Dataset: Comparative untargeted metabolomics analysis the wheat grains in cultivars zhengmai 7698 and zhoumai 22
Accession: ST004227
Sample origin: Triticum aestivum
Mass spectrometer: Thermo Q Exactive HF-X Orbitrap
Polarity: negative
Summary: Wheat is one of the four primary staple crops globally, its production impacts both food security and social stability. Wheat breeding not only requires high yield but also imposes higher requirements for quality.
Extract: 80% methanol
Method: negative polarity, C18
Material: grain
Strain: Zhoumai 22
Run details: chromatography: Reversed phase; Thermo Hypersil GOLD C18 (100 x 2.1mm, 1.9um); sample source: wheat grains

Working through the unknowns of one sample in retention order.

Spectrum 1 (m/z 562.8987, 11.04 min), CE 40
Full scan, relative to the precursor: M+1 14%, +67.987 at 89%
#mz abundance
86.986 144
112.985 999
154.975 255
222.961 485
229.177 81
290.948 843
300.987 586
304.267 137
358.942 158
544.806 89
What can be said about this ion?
Likely inorganic or metal-containing ion.

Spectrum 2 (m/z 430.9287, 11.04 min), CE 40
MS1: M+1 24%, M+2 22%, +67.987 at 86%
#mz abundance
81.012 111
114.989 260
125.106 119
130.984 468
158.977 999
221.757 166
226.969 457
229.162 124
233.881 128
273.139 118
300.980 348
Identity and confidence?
Likely inorganic or metal-containing ion.

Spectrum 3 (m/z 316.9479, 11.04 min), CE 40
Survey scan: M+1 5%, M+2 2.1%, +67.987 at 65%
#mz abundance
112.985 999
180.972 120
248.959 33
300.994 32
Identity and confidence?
Likely salt cluster ion: C5HO6F6Na2-.

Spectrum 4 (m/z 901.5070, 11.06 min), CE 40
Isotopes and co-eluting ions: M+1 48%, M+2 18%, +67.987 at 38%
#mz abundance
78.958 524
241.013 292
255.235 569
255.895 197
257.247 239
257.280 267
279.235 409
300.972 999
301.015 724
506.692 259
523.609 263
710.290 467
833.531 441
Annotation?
Tentative composition C44H79NaO15P-. Another ion of the same compound would help confirm this.

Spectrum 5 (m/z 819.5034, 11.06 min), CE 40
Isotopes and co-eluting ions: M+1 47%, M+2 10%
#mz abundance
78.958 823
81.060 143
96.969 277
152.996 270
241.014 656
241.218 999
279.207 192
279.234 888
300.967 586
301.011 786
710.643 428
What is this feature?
Tentative composition C42H76O13P-.

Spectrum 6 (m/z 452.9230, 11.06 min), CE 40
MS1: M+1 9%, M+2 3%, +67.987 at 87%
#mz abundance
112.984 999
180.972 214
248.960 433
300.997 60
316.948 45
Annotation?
Likely inorganic or metal-containing ion.

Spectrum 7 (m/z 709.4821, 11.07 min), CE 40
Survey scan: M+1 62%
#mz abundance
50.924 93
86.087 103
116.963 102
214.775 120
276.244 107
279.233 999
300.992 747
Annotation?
Tentative composition C40H70O8P-. This scan alone may not settle the call.

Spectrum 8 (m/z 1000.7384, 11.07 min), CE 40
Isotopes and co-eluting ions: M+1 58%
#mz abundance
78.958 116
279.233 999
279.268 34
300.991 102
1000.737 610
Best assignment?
C59H103NO9P-; most likely C59H104NO9P as [M-H]-. No structure assigned.

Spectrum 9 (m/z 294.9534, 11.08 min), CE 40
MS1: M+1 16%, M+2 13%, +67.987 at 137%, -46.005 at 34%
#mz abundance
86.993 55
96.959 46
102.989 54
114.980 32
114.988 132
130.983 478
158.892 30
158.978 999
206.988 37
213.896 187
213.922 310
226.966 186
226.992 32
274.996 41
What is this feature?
Likely inorganic or metal-containing ion.

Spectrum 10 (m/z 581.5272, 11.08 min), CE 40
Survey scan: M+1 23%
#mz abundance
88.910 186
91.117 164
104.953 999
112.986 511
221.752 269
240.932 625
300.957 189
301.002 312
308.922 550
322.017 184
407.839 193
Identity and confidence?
Likely inorganic or metal-containing ion.

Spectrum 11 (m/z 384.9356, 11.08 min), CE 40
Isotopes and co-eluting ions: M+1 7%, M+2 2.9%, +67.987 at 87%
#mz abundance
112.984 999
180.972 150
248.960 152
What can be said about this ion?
Likely salt cluster ion: C6O6F9Na2-.

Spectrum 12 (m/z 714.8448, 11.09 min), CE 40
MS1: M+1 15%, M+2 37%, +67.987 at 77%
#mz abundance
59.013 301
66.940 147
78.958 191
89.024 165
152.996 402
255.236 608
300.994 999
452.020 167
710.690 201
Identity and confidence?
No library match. No formula scored well.

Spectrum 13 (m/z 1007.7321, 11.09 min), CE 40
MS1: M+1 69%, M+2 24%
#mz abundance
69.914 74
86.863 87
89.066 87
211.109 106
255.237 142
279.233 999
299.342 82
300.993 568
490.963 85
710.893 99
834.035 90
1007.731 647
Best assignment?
Tentative composition C58H104O11P-. This scan alone may not settle the call.

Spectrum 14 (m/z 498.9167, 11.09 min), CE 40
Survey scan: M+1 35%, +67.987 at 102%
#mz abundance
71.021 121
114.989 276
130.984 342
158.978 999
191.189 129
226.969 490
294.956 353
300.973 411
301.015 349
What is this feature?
Likely inorganic or metal-containing ion.

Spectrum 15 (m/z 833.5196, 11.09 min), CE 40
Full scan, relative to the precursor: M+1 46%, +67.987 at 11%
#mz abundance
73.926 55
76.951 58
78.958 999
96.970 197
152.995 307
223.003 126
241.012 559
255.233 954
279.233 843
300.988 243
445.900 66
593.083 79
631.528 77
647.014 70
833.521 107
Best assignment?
C43H78O13P-; most likely C43H79O13P as [M-H]-. No structure assigned.

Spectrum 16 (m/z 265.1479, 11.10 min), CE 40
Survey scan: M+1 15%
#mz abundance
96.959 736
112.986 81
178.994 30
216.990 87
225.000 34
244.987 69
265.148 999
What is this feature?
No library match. Tentative formulas, best first: C12H25O4S- (37% of fragment height).

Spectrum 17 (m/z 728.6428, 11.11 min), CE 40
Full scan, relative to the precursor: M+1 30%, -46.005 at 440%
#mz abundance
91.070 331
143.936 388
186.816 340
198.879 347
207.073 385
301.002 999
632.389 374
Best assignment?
Tentative composition C43H86NO7-. This scan alone may not settle the call. Some main peaks are unassigned, so the spectrum may be mixed.

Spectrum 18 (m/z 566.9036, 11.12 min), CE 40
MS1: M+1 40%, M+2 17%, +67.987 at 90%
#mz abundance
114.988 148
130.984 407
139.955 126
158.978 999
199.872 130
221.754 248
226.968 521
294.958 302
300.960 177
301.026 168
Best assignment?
Likely inorganic or metal-containing ion.

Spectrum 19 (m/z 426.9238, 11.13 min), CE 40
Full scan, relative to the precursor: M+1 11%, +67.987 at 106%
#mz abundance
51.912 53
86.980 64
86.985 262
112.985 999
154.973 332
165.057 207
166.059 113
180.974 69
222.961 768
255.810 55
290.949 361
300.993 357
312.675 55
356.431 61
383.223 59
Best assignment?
Likely inorganic or metal-containing ion.

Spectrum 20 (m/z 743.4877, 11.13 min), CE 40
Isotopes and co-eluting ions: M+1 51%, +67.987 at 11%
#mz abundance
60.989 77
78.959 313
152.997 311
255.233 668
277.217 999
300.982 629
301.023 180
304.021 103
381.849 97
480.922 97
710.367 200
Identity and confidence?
Ion formula C40H72O10P-; adduct and structure open.

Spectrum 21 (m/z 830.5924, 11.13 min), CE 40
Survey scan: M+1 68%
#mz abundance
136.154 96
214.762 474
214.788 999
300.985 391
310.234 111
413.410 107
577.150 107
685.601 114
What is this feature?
Tentative composition C45H85NO10P-. Some main peaks are unassigned, so the spectrum may be mixed.

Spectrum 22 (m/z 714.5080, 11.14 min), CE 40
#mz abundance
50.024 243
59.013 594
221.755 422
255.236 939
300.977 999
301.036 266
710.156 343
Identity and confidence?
Tentative composition C39H73NO8P-. The spectrum may be mixed.
